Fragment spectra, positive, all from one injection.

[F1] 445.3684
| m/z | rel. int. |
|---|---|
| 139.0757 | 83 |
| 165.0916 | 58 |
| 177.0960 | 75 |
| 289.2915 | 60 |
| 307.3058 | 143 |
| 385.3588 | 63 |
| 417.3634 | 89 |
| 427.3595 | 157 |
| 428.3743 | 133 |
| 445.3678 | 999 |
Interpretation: Ion formula probably C29H49O3+. Elutes at 5.7 min.

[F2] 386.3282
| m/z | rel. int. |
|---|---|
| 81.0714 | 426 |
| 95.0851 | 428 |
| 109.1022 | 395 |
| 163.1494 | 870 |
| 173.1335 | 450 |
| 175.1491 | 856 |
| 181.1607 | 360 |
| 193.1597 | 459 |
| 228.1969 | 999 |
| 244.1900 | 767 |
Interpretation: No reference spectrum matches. Tentative formulas, best first: C22H44NO4+ 0.38. By mass alone: 173.1335 C13H17+, 163.1494 C12H19+, 109.1022 C8H13+, 81.0714 C6H9+. Elutes at 3.4 min.

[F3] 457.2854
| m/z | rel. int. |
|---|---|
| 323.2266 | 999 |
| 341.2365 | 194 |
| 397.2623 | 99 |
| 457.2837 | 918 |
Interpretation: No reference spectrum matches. Tentative formulas, best first: C21H47O6P2+ 0.15. Elutes at 3.9 min.

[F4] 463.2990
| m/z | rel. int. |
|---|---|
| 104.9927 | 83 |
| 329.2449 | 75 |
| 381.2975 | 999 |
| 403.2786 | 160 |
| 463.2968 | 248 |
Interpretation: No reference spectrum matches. Tentative formulas, best first: C22H43N2O8+ 0.14. Losses from the precursor: C2H4O2 to 403.2786. Elutes at 3.7 min.

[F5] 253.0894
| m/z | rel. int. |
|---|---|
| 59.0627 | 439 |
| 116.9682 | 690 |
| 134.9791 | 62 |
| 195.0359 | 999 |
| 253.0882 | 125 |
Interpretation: Ion formula C9H17O8+; adduct and structure open. May be an in-source fragment. Some main peaks are unassigned, so the spectrum may be mixed. Elutes at 5.2 min.

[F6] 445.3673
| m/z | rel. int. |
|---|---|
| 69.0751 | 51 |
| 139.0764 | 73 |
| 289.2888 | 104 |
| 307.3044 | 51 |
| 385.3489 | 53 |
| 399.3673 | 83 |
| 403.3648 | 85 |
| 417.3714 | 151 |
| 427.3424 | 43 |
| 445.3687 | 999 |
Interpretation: Ion formula probably C29H49O3+. Elutes at 5.8 min.
Annotated peaks: 139.0764 C8H11O2+ | 289.2888 C21H37+ | 385.3489 C27H45O+ (C2H4O2 lost) | 417.3714 C28H49O2+ (CO lost) | 445.3687 precursor
Ranked candidates for C29H48O3 [M+H]+: CC(=O)OC1CCC2(C)C3CCC4(C)C(C(C)CCCC(C)C)CCC4C3CC3OC32C1 0.16 | CC(C)CCCC(C)C1CCC2C3CC4OC45CC(CC(=O)O)CCC5(C)C3CCC12C 0.06 | COC12CCC3(C)C4CCC5(C)C(C(C)CCCC(C)C)CCC5C4CCC3(O1)C(=O)C2 0.04 | none of these 0.74

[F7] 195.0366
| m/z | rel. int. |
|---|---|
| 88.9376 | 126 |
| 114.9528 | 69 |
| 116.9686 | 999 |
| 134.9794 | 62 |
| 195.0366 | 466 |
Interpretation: Likely inorganic or metal-containing ion. Elutes at 4.5 min.

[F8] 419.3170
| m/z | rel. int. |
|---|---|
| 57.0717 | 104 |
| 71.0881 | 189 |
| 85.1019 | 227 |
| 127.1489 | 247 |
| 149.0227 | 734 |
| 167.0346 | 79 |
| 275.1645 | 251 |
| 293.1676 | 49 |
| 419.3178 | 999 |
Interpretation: [M+H]+ of C26H42O4; a weak lead is Diisononyl phthalate, CC(C)CCCCCCOC(=O)c1ccccc1C(=O)OCCCCCCC(C)C or something close to it. Elutes at 4.8 min.
Annotated peaks: 85.1019 C6H13+ | 127.1489 C9H19+ | 149.0227 C8H5O3+ | 167.0346 C8H7O4+ | 275.1645 C17H23O3+ | 419.3178 precursor
Ranked candidates for C26H42O4 [M+H]+: Diisononyl phthalate, CC(C)CCCCCCOC(=O)c1ccccc1C(=O)OCCCCCCC(C)C 0.60 | Bis(3,5,5-trimethylhexyl) phthalate, CC(CCOC(=O)c1ccccc1C(=O)OCCC(C)CC(C)(C)C)CC(C)(C)C 0.08 | none of these 0.32

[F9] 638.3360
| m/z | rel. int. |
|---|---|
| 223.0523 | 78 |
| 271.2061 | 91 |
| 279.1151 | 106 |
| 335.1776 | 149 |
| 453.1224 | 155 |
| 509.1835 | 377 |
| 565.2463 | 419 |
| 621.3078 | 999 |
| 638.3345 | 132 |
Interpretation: Ion formula probably C33H54NO7P2+. Elutes at 4.9 min.
Annotated peaks: 223.0523 C11H12O3P+ | 271.2061 C19H27O+ | 453.1224 C21H27O7P2+ | 509.1835 C25H35O7P2+ | 565.2463 C29H43O7P2+ (C4H11N lost) | 621.3078 C33H51O7P2+ (NH3 lost) | 638.3345 precursor
Ranked candidates for C33H50O7P2 [M+NH4]+: CC(C)(C)c1ccc(OP2OCC3(CO2)COP(=O)(Oc2ccc(C(C)(C)C)cc2C(C)(C)C)OC3)c(C(C)(C)C)c1 0.39 | none of these 0.61

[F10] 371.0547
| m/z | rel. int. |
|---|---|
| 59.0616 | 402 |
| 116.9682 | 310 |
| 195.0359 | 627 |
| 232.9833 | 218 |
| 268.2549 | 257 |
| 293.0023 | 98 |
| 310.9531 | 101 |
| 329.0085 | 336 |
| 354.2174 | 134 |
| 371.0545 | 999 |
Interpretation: Likely metal adduct ion. This scan alone may not settle the call. Elutes at 5.1 min.

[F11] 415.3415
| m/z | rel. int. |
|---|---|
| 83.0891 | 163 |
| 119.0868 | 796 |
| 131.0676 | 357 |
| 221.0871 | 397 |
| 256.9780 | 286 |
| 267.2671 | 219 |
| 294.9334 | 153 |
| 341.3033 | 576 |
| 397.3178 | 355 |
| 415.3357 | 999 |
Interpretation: Ion formula C24H47O5+; adduct and structure open. This scan alone may not settle the call. Elutes at 4.2 min.

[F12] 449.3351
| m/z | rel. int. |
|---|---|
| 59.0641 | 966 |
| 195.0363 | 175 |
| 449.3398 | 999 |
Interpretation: Ion formula probably C29H46NaO2+. This ion alone may not settle the call. Elutes at 5.1 min.

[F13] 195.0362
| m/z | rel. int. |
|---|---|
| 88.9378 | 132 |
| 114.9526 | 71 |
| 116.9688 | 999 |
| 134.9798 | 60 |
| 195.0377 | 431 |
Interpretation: Likely inorganic or metal-containing ion. Elutes at 5.2 min.

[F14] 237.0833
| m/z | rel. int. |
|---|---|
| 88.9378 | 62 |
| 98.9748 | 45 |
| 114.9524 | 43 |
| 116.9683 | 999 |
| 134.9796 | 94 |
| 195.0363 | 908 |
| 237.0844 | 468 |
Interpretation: Likely calcium adduct ion: CaC8H21O3S+. Elutes at 4.2 min.

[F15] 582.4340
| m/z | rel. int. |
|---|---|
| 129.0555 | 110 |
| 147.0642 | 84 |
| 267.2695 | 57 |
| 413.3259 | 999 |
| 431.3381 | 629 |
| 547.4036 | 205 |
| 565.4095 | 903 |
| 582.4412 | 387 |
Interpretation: Ion formula probably C33H60NO7+. Elutes at 5.0 min.
Annotated peaks: 129.0555 C6H9O3+ | 267.2695 C18H35O+ | 413.3259 C24H45O5+ | 431.3381 C24H47O6+ | 547.4036 C33H55O6+ (H2O + NH3 lost) | 565.4095 C33H57O7+ (NH3 lost) | 582.4412 precursor

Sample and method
Organism: Homo sapiens
Material: fasted plasma
Method: positive mode QTOF
Clinical group: bipolar disorder (type I)
Title: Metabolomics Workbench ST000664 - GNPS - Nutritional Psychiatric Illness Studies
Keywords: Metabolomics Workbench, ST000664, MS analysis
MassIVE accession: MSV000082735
